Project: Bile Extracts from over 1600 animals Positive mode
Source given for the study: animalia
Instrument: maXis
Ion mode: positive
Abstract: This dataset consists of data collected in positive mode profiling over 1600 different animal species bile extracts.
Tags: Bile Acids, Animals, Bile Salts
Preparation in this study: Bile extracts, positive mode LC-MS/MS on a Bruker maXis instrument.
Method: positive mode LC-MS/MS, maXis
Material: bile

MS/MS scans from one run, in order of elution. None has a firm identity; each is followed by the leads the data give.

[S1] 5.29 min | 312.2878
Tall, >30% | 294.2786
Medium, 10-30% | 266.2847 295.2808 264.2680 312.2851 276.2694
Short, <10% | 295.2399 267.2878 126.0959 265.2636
Composition C19H38NO2+; not identified further. This scan alone may not settle the call. (p = 0.97).
Peaks:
  264.2680 C18H34N+ (loss of CH4O2)
  266.2847 C18H36N+ (loss of CH2O2)
  276.2694 C19H34N+ (loss of 2 H2O)
  294.2786 C19H36NO+ (loss of H2O)

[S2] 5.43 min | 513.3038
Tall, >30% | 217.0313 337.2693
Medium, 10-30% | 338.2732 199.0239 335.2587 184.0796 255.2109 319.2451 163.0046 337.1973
Best ion formula, uncertain: C25H46NaO9+. This scan alone may not settle the call. (p = 0.53).
Peaks:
  199.0239 C8H7O6+
  217.0313 C6H10NaO7+
  255.2109 C19H27+
  335.2587 C21H35O3+
  337.1973 C17H30NaO5+
  337.2693 C19H38NaO3+

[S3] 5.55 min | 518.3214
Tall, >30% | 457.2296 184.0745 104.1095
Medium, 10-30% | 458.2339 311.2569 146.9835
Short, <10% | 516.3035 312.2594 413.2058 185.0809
Likely formula C26H48NO7P ([M+H]+, ion C26H49NO7P+). Some main peaks are unassigned, so the spectrum may be mixed.

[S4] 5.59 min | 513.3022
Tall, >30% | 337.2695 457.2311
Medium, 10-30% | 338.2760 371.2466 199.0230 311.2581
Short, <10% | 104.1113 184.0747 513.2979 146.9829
Likely formula C25H46O9 ([M+Na]+, ion C25H46NaO9+). This scan alone may not settle the call. (p = 0.90).
Peaks:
  199.0230 C8H7O6+
  311.2581 C19H35O3+
  337.2695 C19H38NaO3+
  513.2979 precursor

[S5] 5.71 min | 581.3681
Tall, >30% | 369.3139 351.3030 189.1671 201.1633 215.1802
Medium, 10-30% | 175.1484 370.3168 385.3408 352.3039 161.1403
Best ion formula, uncertain: C32H53O9+. (p = 0.55).
Peaks:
  175.1484 C13H19+
  201.1633 C15H21+
  215.1802 C16H23+
  351.3030 C26H39+
  369.3139 C26H41O+

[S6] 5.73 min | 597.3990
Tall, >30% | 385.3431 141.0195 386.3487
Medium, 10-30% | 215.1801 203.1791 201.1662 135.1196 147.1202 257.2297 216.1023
Best ion formula, uncertain: C33H57O9+. This ion alone may not settle the call.

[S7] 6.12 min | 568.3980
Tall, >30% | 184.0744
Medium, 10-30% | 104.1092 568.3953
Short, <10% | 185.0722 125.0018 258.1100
A weak lead: LPC 20:0;O, C28H58NO8P, [M+H]+. (p = 0.77).
Peaks:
  184.0744 C12H10NO+
  258.1100 C8H21NO6P+
  568.3953 precursor

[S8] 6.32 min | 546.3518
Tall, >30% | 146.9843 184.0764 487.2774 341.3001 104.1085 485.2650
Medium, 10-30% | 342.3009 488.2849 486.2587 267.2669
Likely the lipid LPC 18:0 (C26H54NO7P, [M+Na]+). (p = 0.74).
Peaks:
  146.9843 C4H4O4P+
  184.0764 C12H10NO+
  267.2669 C18H35O+
  487.2774 C23H45NaO7P+ (loss of C3H9N)

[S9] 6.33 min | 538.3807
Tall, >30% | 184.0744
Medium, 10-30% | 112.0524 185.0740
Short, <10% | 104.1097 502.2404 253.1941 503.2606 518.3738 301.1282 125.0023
Likely the lipid PC O-19:0 (C27H56NO7P, [M+H]+). (p = 0.77).
Peaks:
  184.0744 C12H10NO+
  253.1941 C19H25+

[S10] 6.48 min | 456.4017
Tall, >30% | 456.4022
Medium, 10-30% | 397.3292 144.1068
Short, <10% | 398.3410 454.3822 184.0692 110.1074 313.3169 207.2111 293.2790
Best ion formula, uncertain: C27H54NO4+.

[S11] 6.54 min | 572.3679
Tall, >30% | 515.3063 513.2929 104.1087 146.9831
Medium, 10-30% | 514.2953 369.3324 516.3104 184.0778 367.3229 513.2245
Best ion formula, uncertain: C30H55NO7P+. This scan alone may not settle the call.

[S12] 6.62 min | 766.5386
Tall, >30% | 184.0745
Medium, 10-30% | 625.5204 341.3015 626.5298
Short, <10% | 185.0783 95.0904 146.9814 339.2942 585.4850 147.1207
Composition C43H77NO8P+; not identified further. This scan alone may not settle the call. (p = 0.92).
Peaks:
  184.0745 C12H10NO+
  625.5204 C41H69O4+
  626.5298 C37H73NO4P+

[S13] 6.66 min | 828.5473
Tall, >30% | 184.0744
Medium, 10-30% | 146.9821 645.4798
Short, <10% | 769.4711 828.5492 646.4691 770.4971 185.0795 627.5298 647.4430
Best ion formula, uncertain: C46H80NNaO8P+. This scan alone may not settle the call. (p = 0.84).
Peaks:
  146.9821 C2H5NaO4P+
  184.0744 C12H10NO+
  828.5492 precursor

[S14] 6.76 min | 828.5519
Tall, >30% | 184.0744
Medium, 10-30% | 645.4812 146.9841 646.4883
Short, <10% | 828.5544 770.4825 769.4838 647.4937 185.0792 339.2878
Best ion formula, uncertain: C46H80NNaO8P+. (p = 0.89).
Peaks:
  146.9841 C4H4O4P+
  184.0744 C12H10NO+
  828.5544 precursor

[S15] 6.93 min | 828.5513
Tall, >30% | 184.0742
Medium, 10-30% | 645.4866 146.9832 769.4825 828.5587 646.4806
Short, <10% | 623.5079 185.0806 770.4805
Best ion formula, uncertain: C46H80NNaO8P+. Class: Glycerophospholipids. (p = 0.89).
Peaks:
  146.9832 C4H4O4P+
  185.0806 C9H13O4+
  828.5587 precursor

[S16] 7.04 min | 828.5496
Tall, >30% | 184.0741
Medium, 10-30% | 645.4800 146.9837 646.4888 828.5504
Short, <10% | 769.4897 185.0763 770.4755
Best ion formula, uncertain: C46H80NNaO8P+. Class: Glycerophospholipids. (p = 0.89).
Peaks:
  146.9837 C4H4O4P+
  828.5504 precursor

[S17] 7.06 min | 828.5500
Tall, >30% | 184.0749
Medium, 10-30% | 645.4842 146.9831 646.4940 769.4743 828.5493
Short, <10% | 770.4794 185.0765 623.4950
Best ion formula, uncertain: C46H80NNaO8P+. (p = 0.89).
Peaks:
  146.9831 C4H4O4P+
  184.0749 C12H10NO+
  769.4743 C43H71NaO8P+ (loss of C3H9N)
  828.5493 precursor

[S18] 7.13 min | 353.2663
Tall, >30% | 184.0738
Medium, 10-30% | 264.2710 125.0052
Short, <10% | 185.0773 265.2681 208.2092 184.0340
Formula candidates: C21H37O4+, score 0.16. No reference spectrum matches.

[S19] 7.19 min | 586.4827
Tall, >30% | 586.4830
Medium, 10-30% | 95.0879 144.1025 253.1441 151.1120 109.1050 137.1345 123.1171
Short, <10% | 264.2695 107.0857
Fragments with one fitting formula: 151.1120 C10H15O+, 144.1025 C7H14NO2+, 123.1171 C9H15+, 107.0857 C8H11+. No formula scored well. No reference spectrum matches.

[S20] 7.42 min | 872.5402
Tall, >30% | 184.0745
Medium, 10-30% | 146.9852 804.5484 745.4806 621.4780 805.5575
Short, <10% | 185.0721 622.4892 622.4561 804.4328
Best ion formula, uncertain: C47H80NNaO10P+. This ion alone may not settle the call. (p = 0.62).
Peaks:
  184.0745 C12H10NO+
  805.5575 C46H80NO8P+•

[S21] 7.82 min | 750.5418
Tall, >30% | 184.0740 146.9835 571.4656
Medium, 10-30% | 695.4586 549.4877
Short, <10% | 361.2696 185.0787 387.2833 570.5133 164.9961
Composition C43H77NO7P+; not identified further. This scan alone may not settle the call. (p = 0.97).
Peaks:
  146.9835 C4H4O4P+
  184.0740 C5H15NO4P+
  549.4877 C35H65O4+

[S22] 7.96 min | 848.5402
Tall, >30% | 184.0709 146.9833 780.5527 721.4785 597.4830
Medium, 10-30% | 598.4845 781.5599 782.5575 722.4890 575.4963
Best ion formula, uncertain: C45H80NNaO10P+. This ion alone may not settle the call. (p = 0.72).
Peaks:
  146.9833 C4H4O4P+
  598.4845 C38H64NO4+
  781.5599 C44H80NO8P+•

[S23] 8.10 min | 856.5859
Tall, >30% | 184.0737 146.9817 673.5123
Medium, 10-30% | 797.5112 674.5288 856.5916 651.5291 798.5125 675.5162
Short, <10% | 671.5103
Best ion formula, uncertain: C48H84NNaO8P+. This scan alone may not settle the call. (p = 0.82).
Peaks:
  146.9817 C2H5NaO4P+
  671.5103 C40H73NaO4P+
  797.5112 C45H75NaO8P+ (loss of C3H9N)

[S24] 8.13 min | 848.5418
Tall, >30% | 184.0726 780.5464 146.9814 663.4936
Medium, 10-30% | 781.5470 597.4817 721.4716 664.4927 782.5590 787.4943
Best ion formula, uncertain: C45H80NNaO10P+. This ion alone may not settle the call. (p = 0.75).
Peaks:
  146.9814 C2H5NaO4P+

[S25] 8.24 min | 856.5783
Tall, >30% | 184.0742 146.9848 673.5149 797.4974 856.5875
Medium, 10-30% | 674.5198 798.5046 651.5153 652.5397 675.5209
Best ion formula, uncertain: C48H84NNaO8P+. Class: Glycerophospholipids. (p = 0.74).
Peaks:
  146.9848 C4H4O4P+
  798.5046 C44H74NNaO8P+ (loss of C4H10)
  856.5875 precursor

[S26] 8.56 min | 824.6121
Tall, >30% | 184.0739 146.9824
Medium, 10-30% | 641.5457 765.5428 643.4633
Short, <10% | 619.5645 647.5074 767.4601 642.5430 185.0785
Best ion formula, uncertain: C45H88NNaO8P+. (p = 0.83).
Peaks:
  146.9824 C2H5NaO4P+
  642.5430 C39H73NNaO4+
  643.4633 C34H69NaO7P+
  765.5428 C42H79NaO8P+ (loss of C3H9N)

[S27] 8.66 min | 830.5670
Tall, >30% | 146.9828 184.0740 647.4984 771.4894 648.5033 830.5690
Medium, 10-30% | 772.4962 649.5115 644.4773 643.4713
Composition C46H82NNaO8P+; not identified further. (p = 0.94).
Peaks:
  771.4894 C43H73NaO8P+ (loss of C3H9N)
  772.4962 C43H74NaO8P+•
  830.5690 precursor

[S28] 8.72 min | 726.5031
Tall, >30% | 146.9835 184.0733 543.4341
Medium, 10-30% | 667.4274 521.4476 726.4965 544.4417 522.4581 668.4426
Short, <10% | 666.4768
Likely formula C38H74NO8P ([M+Na]+, ion C38H74NNaO8P+). (p = 0.83).
Peaks:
  146.9835 C4H4O4P+
  667.4274 C35H65NaO8P+ (loss of C3H9N)
  726.4965 precursor

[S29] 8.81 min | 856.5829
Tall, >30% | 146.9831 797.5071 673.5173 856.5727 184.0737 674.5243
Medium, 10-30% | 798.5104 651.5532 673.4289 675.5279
Best ion formula, uncertain: C50H83NO8P+. (p = 0.58).
Peaks:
  146.9831 C4H4O4P+
  184.0737 C5H15NO4P+
  797.5071 C47H74O8P+ (loss of C3H9N)

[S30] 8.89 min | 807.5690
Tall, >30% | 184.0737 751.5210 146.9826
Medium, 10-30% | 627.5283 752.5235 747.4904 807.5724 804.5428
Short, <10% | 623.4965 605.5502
Likely the lipid PC 38:6 (C46H80NO8P, [M+H]+). What was isolated is the M+1 isotope of that ion. (p = 0.81)

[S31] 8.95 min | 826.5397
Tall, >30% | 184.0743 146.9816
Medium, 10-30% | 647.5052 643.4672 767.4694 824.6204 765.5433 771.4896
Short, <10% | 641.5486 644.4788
A weak lead: PC 40:9;O, C48H78NO9P, [M+H-H2O]+. This scan alone may not settle the call. (p = 0.61).
Peaks:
  184.0743 C12H10NO+
  641.5486 C42H73O4+
  765.5433 C47H76NO5P+•
  771.4896 C45H72O8P+ (loss of C3H5N)

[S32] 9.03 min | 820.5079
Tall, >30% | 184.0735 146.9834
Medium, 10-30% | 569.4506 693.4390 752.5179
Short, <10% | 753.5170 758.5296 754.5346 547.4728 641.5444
A weak lead: PS 39:7, C45H74NO10P, [M+H]+. (p = 0.58).
Peaks:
  146.9834 C4H4O4P+
  184.0735 C5H15NO4P+
  547.4728 C35H63O4+

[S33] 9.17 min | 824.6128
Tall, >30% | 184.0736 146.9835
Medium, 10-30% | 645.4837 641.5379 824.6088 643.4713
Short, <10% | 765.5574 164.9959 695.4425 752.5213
Likely formula C47H86NO8P ([M+H]+, ion C47H87NO8P+). (p = 0.85).
Peaks:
  146.9835 C4H4O4P+
  184.0736 C5H15NO4P+
  643.4713 C36H68O7P+
  645.4837 C36H70O7P+
  752.5213 C42H75NO8P+ (loss of C5H12)
  824.6088 precursor

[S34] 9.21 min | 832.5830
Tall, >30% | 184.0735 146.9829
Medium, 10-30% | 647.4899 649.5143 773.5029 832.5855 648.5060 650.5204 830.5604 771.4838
Likely the lipid PC 40:7 (C48H82NO8P, [M+H]+). (p = 0.84).
Peaks:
  146.9829 C4H4O4P+
  184.0735 C5H15NO4P+
  832.5855 precursor
